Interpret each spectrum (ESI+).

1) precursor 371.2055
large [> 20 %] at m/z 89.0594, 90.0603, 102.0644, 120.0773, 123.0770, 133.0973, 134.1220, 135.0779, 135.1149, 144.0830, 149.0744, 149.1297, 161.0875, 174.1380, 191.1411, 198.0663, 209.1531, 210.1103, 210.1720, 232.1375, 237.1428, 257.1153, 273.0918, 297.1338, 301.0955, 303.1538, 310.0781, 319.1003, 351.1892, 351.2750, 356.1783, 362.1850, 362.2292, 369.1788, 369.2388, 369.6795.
Tentative composition C19H31O7+. This scan alone may not settle the call. Some main peaks are unassigned, so the spectrum may be mixed. Observed at 184 s.

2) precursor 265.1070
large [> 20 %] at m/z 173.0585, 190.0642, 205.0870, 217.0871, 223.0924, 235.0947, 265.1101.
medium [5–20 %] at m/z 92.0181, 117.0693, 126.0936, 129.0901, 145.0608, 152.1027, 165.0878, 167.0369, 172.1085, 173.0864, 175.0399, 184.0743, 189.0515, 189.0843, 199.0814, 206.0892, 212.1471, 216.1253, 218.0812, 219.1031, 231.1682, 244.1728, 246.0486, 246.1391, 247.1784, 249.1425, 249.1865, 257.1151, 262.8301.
Tentative composition C14H17O5+. Observed at 188 s.

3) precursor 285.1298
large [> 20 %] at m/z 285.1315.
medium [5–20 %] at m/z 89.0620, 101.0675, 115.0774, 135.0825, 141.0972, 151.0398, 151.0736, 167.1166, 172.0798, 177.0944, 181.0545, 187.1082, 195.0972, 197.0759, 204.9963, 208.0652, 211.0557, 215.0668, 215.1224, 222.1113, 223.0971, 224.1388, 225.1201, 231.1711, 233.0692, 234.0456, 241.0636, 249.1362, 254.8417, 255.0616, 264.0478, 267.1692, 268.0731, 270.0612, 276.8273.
Tentative composition C12H22NaO6+. Another ion of the same compound would help confirm this. Observed at 178 s.

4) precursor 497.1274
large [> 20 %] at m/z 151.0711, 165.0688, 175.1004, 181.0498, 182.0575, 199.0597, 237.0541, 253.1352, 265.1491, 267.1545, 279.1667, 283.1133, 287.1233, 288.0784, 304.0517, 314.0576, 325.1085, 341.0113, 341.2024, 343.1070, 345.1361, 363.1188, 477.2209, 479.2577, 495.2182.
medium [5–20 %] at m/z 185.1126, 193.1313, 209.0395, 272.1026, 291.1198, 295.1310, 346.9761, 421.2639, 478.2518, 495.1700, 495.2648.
Tentative composition C22H25O13+. This scan alone may not settle the call. Some main peaks are unassigned, so the spectrum may be mixed. Observed at 181 s.

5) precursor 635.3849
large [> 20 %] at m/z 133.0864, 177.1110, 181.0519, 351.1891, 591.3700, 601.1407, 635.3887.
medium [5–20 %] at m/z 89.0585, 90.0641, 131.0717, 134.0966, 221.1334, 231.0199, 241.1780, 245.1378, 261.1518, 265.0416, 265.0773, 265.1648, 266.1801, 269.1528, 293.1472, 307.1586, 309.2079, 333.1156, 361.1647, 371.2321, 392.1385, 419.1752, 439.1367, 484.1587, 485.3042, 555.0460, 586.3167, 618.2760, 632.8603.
Likely HO-PEG14-OH, OCCOCCOCCOCCOCCOCCOCCOCCOCCOCCOCCOCCOCCOCCO (C28H58O15, [M+H]+). Observed at 180 s.

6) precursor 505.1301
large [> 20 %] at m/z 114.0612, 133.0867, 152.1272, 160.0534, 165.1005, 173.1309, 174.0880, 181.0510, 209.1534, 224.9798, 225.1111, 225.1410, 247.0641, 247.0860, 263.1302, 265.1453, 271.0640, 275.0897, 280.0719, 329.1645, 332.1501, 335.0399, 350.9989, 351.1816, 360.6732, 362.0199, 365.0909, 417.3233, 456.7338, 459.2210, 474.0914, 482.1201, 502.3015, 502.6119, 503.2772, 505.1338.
Likely formula C22H26O12 ([M+Na]+, ion C22H26NaO12+). Likely class: Tannins. Another ion of the same compound would help confirm this. Observed at 178 s.
Peak formulas, by exact mass: 133.0867 = C6H13O3+; 181.0510 = C9H9O4+; 247.0641 = C6H15O10+; 263.1302 = C15H19O4+; 265.1453 = C15H21O4+; 271.0640 = C8H15O10+; 505.1338 = C22H26NaO12+ (precursor)

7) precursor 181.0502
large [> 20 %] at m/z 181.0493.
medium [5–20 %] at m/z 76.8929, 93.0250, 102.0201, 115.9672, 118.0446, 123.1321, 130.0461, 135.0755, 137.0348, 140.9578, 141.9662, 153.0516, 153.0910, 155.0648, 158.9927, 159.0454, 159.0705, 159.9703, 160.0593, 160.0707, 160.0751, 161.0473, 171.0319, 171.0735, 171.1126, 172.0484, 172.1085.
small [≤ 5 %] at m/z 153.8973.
Tentative composition C9H9O4+. This scan alone may not settle the call. Some main peaks are unassigned, so the spectrum may be mixed. Observed at 179 s.

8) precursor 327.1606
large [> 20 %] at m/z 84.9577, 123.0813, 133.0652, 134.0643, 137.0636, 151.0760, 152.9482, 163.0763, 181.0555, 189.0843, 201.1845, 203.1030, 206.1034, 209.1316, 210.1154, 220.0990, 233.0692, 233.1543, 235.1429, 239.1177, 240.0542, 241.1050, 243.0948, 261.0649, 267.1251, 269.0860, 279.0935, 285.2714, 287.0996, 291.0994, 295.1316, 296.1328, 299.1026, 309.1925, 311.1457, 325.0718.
Tentative composition C20H23O4+. This scan alone may not settle the call. Some main peaks are unassigned, so the spectrum may be mixed. Observed at 183 s.

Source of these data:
Source: Homo sapiens
Acquired on: maXis
Extract: ethanol-water (1:1)
Time: 4 months after first collection (Time2)
Method: maXis Impact, ESI positive
Material: phone surface swab
Dataset: Trace detection 10 volunteers 4 months later Time2
Repository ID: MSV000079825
